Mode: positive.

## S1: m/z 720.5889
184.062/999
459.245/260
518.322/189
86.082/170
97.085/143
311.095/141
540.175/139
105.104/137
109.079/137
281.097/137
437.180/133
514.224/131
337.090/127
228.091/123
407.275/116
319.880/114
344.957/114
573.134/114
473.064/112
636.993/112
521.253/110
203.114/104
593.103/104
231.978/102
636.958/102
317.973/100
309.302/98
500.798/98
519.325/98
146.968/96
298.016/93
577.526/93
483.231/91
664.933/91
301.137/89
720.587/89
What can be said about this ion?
Tentative composition C40H83NO7P+. tR 399 s.

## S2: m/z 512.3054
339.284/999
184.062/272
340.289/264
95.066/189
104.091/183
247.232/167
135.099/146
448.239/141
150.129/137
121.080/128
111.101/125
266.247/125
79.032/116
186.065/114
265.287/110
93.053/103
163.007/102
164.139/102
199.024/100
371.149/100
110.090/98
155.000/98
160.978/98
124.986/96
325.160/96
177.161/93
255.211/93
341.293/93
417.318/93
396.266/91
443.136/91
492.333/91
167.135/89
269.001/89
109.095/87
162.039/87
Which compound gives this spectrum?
Formula: undetermined. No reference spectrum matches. tR 424 s.

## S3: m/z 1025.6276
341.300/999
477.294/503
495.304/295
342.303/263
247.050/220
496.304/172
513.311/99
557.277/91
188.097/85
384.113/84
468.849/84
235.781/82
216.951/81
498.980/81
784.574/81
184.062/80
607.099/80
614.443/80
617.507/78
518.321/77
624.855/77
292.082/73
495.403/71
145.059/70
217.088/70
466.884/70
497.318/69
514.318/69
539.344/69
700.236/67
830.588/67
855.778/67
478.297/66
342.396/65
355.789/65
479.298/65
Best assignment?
Tentative composition C48H99O18P2+. This ion alone may not settle the call. tR 467 s.

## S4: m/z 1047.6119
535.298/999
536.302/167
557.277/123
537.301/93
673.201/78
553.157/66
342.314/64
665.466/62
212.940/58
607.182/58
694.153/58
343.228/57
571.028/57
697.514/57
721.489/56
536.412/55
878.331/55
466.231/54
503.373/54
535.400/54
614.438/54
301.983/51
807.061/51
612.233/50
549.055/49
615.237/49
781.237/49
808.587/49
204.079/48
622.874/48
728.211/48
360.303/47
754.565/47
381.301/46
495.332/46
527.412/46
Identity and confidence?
Tentative composition C48H98NaO18P2+. This ion alone may not settle the call. Some main peaks are unassigned, so the spectrum may be mixed. tR 467 s.

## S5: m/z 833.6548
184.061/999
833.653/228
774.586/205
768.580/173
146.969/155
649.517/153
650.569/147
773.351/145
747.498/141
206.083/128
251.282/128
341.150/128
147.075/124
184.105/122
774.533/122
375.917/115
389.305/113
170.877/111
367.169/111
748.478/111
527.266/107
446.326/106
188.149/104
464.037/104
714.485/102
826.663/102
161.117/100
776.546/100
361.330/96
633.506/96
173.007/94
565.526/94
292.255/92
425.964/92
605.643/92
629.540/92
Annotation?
Losses from the precursor: C3H9N to 774.586. Formula: undetermined. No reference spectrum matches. tR 521 s.

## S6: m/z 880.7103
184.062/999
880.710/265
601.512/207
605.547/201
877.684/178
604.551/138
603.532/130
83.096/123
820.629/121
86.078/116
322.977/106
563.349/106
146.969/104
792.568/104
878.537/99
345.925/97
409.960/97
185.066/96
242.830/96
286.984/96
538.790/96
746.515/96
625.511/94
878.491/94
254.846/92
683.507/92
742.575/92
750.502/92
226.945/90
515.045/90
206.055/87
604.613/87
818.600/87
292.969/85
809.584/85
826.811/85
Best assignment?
Tentative composition C52H97NO7P+. What was isolated is the M+2 isotope of that ion. tR 528 s.

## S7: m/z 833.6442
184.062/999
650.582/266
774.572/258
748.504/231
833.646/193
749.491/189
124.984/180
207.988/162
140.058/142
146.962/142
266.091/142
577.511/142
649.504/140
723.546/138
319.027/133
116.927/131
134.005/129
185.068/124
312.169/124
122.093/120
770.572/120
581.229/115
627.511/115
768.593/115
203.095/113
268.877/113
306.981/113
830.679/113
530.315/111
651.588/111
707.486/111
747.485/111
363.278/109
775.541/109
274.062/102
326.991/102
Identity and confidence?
Tentative composition C50H90O7P+. This ion alone may not settle the call. Some main peaks are unassigned, so the spectrum may be mixed. tR 529 s.

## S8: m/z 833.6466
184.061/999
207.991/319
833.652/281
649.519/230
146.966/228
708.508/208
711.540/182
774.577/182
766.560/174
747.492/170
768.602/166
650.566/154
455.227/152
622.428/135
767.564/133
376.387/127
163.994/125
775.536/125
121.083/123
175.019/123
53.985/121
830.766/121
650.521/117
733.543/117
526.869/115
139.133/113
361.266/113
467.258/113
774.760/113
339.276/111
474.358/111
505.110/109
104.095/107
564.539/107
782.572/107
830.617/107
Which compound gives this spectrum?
Tentative composition C50H90O7P+. This ion alone may not settle the call. Some main peaks are unassigned, so the spectrum may be mixed. tR 557 s.

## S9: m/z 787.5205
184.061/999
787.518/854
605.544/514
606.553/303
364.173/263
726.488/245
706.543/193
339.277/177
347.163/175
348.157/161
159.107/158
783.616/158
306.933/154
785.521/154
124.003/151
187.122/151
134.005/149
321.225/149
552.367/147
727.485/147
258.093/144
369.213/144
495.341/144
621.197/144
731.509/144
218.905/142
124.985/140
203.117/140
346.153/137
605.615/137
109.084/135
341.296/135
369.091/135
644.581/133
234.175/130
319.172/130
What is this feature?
Tentative composition C44H77NaO8P+. This ion alone may not settle the call. tR 620 s.

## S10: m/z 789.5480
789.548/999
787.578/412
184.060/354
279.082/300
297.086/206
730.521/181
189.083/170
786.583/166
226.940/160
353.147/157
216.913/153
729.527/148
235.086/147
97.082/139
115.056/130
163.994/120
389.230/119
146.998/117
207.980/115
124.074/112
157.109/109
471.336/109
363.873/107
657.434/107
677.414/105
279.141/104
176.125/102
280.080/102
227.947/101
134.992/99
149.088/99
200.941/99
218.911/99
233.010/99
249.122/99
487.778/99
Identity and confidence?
Losses from the precursor: C2H4O2 to 729.527. Formula: undetermined. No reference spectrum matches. tR 722 s.

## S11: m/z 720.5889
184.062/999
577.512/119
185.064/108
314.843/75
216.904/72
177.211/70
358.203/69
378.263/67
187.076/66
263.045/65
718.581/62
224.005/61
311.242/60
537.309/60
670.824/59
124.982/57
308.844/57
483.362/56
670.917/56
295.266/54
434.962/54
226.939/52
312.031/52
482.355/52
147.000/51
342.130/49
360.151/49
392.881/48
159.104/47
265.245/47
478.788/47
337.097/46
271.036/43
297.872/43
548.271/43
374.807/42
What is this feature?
Tentative composition C40H83NO7P+. A better scan would help confirm this. tR 799 s.

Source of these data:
Organism: Homo sapiens
Instrument: maXis
Method: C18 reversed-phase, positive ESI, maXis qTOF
Material: sputum
Dataset: Cross Sectional CF Sputum Samples
Accession: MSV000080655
